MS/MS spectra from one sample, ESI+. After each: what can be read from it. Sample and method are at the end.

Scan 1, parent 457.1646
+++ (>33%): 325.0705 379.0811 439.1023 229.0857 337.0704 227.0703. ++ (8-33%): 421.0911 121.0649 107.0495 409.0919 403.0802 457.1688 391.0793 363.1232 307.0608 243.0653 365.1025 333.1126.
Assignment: Tentative composition C28H25O6+. Retention time: 3.8 min.
Peak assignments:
- 457.1688 C28H25O6+ (precursor)
- 365.1025 C21H17O6+ loss of C7H8
- 363.1232 C22H19O5+ loss of C6H6O
- 337.0704 C19H13O6+ loss of C9H12
- 333.1126 C21H17O4+ loss of C7H8O2
- 325.0705 C18H13O6+ loss of C10H12
- 307.0608 C18H11O5+ loss of C10H14O
- 243.0653 C14H11O4+
- 229.0857 C14H13O3+
- 227.0703 C14H11O3+
- 121.0649 C8H9O+
- 107.0495 C7H7O+

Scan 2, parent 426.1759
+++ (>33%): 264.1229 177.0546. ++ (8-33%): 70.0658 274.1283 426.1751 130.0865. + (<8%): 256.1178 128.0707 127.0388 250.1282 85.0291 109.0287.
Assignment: C20H28NO9+; most likely C20H27NO9 as [M+H]+. No structure assigned. Retention time: 3.9 min.
Peak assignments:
- 426.1751 C20H28NO9+ (precursor)
- 274.1283 C12H20NO6+ loss of C8H8O3
- 264.1229 C14H18NO4+ loss of C6H10O5
- 256.1178 C12H18NO5+ loss of C8H10O4
- 177.0546 C10H9O3+
- 130.0865 C6H12NO2+
- 128.0707 C6H10NO2+
- 70.0658 C4H8N+

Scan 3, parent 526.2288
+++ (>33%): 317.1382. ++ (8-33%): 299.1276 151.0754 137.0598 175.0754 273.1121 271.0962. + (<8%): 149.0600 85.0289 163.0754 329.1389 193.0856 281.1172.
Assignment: [M+NH4]+ of C25H32O11; a weak lead is 4,7'-Epoxy-3'-methoxy-4',5,9,9'-lignanetetrol 9'-glucoside, COc1cc(C2Oc3c(O)cc(CCCO)cc3C2COC2OC(CO)C(O)C(O)C2O)ccc1O or something close to it. Class: 2-arylbenzofuran flavonoids. Retention time: 4.1 min.
Ranked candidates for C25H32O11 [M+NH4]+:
- 4,7'-Epoxy-3'-methoxy-4',5,9,9'-lignanetetrol 9'-glucoside, COc1cc(C2Oc3c(O)cc(CCCO)cc3C2COC2OC(CO)C(O)C(O)C2O)ccc1O 0.28
- Massonianoside D, COc1cc(C2Oc3c(O)cc(CCCO)cc3C2CO)ccc1OC1OC(CO)C(O)C(O)C1O 0.04
- not listed 0.68
Peak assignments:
- 317.1382 C18H21O5+
- 299.1276 C18H19O4+
- 273.1121 C16H17O4+
- 271.0962 C16H15O4+
- 175.0754 C11H11O2+
- 151.0754 C9H11O2+
- 137.0598 C8H9O2+

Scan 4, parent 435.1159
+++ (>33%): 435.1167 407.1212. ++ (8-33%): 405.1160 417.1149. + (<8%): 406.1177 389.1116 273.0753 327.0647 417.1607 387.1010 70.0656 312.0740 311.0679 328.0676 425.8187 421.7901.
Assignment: Ranked ion formulas (unconfirmed): C18H19N4O9+, score 0.30; C19H23N4O4S2+, score 0.22. Mass differences fit CO to 407.1212, CH2O2 to 389.1116. Retention time: 4.1 min.

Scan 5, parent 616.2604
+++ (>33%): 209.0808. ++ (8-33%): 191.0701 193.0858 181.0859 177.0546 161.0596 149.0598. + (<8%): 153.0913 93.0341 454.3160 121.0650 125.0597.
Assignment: [M+NH4]+ of C28H38O14; a weak lead is COc1cc(C=CCO)cc(OC)c1OC(CO)C(O)c1cc(OC)c(OC2OC(CO)C(O)C(O)C2O)c(OC)c1 or something close to it. Class: Lignan glycosides. Retention time: 4.2 min.
Ranked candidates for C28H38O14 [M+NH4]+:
- COc1cc(C=CCO)cc(OC)c1OC(CO)C(O)c1cc(OC)c(OC2OC(CO)C(O)C(O)C2O)c(OC)c1 0.11
- COc1cc(C(O)C(COC2OC(CO)C(O)C(O)C2O)Oc2c(OC)cc(C=CCO)cc2OC)cc(OC)c1O 0.09
- COc1cc(C(O)C(CO)Oc2c(OC)cc(C=CCOC3OC(CO)C(O)C(O)C3O)cc2OC)cc(OC)c1O 0.04
- COc1cc(C(O)C(COC2C(O)OC(CO)C(O)C2O)Oc2c(OC)cc(C=CCO)cc2OC)cc(OC)c1O 0.03
- not listed 0.73
Peak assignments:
- 209.0808 C11H13O4+
- 193.0858 C11H13O3+
- 191.0701 C11H11O3+
- 181.0859 C10H13O3+
- 177.0546 C10H9O3+
- 161.0596 C10H9O2+
- 153.0913 C9H13O2+
- 149.0598 C9H9O2+

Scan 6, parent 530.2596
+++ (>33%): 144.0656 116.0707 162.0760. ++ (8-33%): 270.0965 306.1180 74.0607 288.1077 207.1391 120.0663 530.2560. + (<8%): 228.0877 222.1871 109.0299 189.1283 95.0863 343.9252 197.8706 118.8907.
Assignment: Ranked ion formulas (unconfirmed): C25H40NO11+, score 0.81. Assuming C25H40NO11+: fragments: 306.1180 C12H20NO8+, 288.1077 C12H18NO7+, 270.0965 C12H16NO6+, 228.0877 C10H14NO5+, 207.1391 C13H19O2+, 189.1283 C13H17O+, 162.0760 C6H12NO4+, 95.0863 C7H11+. Retention time: 4.2 min.

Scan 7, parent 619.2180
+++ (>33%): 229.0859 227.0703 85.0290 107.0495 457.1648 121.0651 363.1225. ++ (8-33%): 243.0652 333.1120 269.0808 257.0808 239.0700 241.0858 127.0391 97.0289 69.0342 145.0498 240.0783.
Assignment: [M+H]+ of C34H34O11; a weak lead is OCC1OC(Oc2cc(CCc3ccc(O)cc3)c3c(c2)OC(c2ccc(O)cc2)C3c2cc(O)cc(O)c2)C(O)C(O)C1O or something close to it. Retention time: 4.2 min.
Peak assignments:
- 457.1648 C28H25O6+ loss of C6H10O5
- 363.1225 C22H19O5+
- 333.1120 C21H17O4+
- 269.0808 C16H13O4+
- 257.0808 C15H13O4+
- 243.0652 C14H11O4+
- 241.0858 C15H13O3+
- 239.0700 C15H11O3+
- 229.0859 C14H13O3+
- 227.0703 C14H11O3+
- 145.0498 C6H9O4+
- 127.0391 C6H7O3+
- 121.0651 C8H9O+
- 107.0495 C7H7O+
- 97.0289 C5H5O2+
- 85.0290 C4H5O2+
- 69.0342 C4H5O+

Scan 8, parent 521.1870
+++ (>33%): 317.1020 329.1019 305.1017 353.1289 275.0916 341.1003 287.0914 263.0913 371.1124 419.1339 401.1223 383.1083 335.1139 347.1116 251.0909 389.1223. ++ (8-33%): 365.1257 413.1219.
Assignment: The ion is C22H33O14+. Retention time: 4.2 min.

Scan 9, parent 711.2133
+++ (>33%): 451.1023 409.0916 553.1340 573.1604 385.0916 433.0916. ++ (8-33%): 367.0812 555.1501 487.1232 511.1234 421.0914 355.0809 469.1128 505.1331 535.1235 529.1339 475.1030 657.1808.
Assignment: C32H39O18+; most likely C32H38O18 as [M+H]+. No structure assigned. Retention time: 4.2 min.

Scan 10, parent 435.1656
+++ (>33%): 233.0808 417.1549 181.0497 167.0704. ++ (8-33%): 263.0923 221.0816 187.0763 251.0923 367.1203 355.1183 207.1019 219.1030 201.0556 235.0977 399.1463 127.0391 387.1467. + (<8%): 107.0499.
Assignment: [M+H]+ of C22H26O9; a weak lead is Ciwujiatone, COc1cc(C(=O)C2COC(c3cc(OC)c(O)c(OC)c3)C2CO)cc(OC)c1O or something close to it. Class: Furanoid lignans. Retention time: 4.3 min.
Ranked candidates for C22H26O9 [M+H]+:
- Ciwujiatone, COc1cc(C(=O)C2COC(c3cc(OC)c(O)c(OC)c3)C2CO)cc(OC)c1O 0.37
- COc1cc(C2OCC3C2COC3(O)c2cc(OC)c(O)c(OC)c2)cc(OC)c1O (in silico) 0.03
- not listed 0.60
Peak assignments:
- 417.1549 C22H25O8+ loss of H2O
- 399.1463 C22H23O7+ loss of 2 H2O
- 355.1183 C20H19O6+ loss of C2H8O3
- 263.0923 C14H15O5+ loss of C8H12O4
- 251.0923 C13H15O5+ loss of C9H12O4
- 235.0977 C13H15O4+
- 233.0808 C13H13O4+
- 221.0816 C12H13O4+
- 207.1019 C12H15O3+
- 201.0556 C12H9O3+
- 187.0763 C12H11O2+
- 181.0497 C9H9O4+
- 167.0704 C9H11O3+
- 127.0391 C6H7O3+
- 107.0499 C7H7O+

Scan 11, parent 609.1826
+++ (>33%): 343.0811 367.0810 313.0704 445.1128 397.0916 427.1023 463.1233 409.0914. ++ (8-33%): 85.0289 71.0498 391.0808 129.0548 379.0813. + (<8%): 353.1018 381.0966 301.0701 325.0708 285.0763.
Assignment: [M+H]+ of C28H32O15; a weak lead is COc1cc(-c2cc(=O)c3c(O)c(C4OC(CO)C(O)C(O)C4OC4OC(C)C(O)C(O)C4O)c(O)cc3o2)ccc1O or something close to it. Class: Flavonoids. Retention time: 4.3 min.
Ranked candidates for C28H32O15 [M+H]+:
- COc1cc(-c2cc(=O)c3c(O)c(C4OC(CO)C(O)C(O)C4OC4OC(C)C(O)C(O)C4O)c(O)cc3o2)ccc1O 0.08
- COc1ccc(-c2cc(=O)c3c(O)c(C4OC(CO)C(O)C(O)C4OC4OC(C)C(O)C(O)C4O)c(O)cc3o2)cc1O (in silico) 0.05
- COc1cc2oc(-c3ccc(O)c(O)c3)cc(=O)c2c(O)c1C1OC(CO)C(O)C(O)C1OC1OC(C)C(O)C(O)C1O 0.03
- not listed 0.84
Peak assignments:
- 463.1233 C22H23O11+ loss of C6H10O4
- 445.1128 C22H21O10+ loss of C6H12O5
- 427.1023 C22H19O9+ loss of C6H14O6
- 397.0916 C21H17O8+
- 381.0966 C21H17O7+
- 367.0810 C20H15O7+
- 353.1018 C20H17O6+
- 343.0811 C18H15O7+
- 313.0704 C17H13O6+
- 301.0701 C16H13O6+
- 129.0548 C6H9O3+
- 85.0289 C4H5O2+
- 71.0498 C4H7O+

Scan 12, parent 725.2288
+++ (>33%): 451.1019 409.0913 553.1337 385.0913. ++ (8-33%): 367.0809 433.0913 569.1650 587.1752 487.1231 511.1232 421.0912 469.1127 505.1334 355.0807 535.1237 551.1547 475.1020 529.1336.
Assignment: The ion is C33H41O18+. A better scan would help confirm this. Much of the strong signal is not assigned to this ion. Retention time: 4.4 min.

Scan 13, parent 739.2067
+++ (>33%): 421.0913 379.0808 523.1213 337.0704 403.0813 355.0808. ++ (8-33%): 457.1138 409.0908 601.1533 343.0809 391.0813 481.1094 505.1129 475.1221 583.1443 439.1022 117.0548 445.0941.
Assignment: [M+H]+ of C33H38O19; a weak lead is CC(O)(CC(=O)O)CC(=O)OCC1OC(c2c(O)c(C3OC(CO)C(O)C(O)C3O)c3oc(-c4ccc(O)cc4)cc(=O)c3c2O)C(O)C(O)C1O or something close to it. Class: Flavonoids. Retention time: 4.4 min.
Ranked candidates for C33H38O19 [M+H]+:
- CC(O)(CC(=O)O)CC(=O)OCC1OC(c2c(O)c(C3OC(CO)C(O)C(O)C3O)c(O)c3c(=O)cc(-c4ccc(O)cc4)oc23)C(O)C(O)C1O 0.18
- CC(O)(CC(=O)O)CC(=O)OCC1OC(c2c(O)c(C3OC(CO)C(O)C(O)C3O)c3oc(-c4ccc(O)cc4)cc(=O)c3c2O)C(O)C(O)C1O 0.12
- not listed 0.70
Peak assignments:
- 601.1533 C29H29O14+ loss of C4H10O5
- 475.1221 C23H23O11+
- 457.1138 C23H21O10+
- 439.1022 C23H19O9+
- 421.0913 C23H17O8+
- 409.0908 C22H17O8+
- 403.0813 C23H15O7+
- 391.0813 C22H15O7+
- 379.0808 C21H15O7+
- 355.0808 C19H15O7+
- 343.0809 C18H15O7+
- 337.0704 C19H13O6+
- 117.0548 C5H9O3+

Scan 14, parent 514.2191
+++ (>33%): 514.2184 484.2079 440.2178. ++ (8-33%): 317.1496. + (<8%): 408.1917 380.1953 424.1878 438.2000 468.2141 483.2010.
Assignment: Ranked ion formulas (unconfirmed): C26H32N3O8+, score 0.60; C22H38NNaO9P+, score 0.15; C27H36N3O3S2+, score 0.10. The first would be C26H31N3O8 as [M+H]+. Assuming C26H32N3O8+: fragment formulas: 484.2079 C25H30N3O7+, 440.2178 C24H30N3O5+, 408.1917 C23H26N3O4+, 317.1496 C17H21N2O4+. Mass differences fit CH2O to 484.2079, C2H2O3 to 440.2178. Retention time: 4.4 min.

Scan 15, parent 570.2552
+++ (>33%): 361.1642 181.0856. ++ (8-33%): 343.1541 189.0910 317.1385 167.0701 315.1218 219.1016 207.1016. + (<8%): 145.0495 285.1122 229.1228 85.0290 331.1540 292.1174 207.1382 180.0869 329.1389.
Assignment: [M+NH4]+ of C27H36O12; a weak lead is COc1cc(C2Oc3c(OC)cc(CCCO)cc3C2COC2OC(CO)C(O)C(O)C2O)cc(OC)c1O or something close to it. Class: 2-arylbenzofuran flavonoids. Retention time: 4.4 min.
Peak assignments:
- 361.1642 C20H25O6+
- 343.1541 C20H23O5+
- 331.1540 C19H23O5+
- 317.1385 C18H21O5+
- 315.1218 C18H19O5+
- 285.1122 C17H17O4+
- 229.1228 C15H17O2+
- 219.1016 C13H15O3+
- 207.1016 C12H15O3+
- 189.0910 C12H13O2+
- 181.0856 C10H13O3+
- 167.0701 C9H11O3+
- 145.0495 C6H9O4+
- 85.0290 C4H5O2+

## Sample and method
Sample origin: Welwitschia mirabilis
Instrument: Orbitrap Fusion
Study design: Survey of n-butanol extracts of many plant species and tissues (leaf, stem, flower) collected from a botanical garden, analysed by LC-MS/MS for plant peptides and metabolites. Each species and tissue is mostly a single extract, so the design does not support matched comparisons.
Setting: botanical garden, adult live plants
Material: leaf
Title: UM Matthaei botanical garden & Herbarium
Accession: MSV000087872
